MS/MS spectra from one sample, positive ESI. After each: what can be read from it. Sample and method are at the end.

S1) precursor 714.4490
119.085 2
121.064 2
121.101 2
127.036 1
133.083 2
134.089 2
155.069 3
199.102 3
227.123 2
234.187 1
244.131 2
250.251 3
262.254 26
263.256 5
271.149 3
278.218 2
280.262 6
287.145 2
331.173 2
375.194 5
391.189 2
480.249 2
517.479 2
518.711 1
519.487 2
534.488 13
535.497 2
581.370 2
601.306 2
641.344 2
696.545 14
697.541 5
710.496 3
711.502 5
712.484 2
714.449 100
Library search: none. Formula: undetermined. Fragments with one fitting formula: 121.101 C9H13+, 119.085 C9H11+. It comes off at 11.7 min.

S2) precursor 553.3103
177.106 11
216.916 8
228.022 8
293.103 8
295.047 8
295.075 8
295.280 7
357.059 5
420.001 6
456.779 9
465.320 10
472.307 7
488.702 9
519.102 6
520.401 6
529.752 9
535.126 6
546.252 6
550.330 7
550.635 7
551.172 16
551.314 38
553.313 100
Best ion formula, uncertain: C28H50KO8+. This ion alone may not settle the call. It comes off at 11.8 min.

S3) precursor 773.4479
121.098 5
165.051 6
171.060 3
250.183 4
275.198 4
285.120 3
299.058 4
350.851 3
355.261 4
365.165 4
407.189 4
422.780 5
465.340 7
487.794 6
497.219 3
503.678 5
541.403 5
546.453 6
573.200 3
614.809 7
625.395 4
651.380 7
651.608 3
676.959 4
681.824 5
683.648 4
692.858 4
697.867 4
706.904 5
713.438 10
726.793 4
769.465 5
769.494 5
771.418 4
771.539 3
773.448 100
Best ion formula, uncertain: C38H70KO13+. This ion alone may not settle the call. It comes off at 11.9 min.

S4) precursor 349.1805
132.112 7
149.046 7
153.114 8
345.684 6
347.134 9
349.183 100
Composition C14H30NaO8+; not identified further. This ion alone may not settle the call. It comes off at 13.6 min.

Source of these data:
Organism or sample type: Citrus sinensis
MS platform: maXis 4G
Material: leaf
Extract: ethanol (100%)
Project: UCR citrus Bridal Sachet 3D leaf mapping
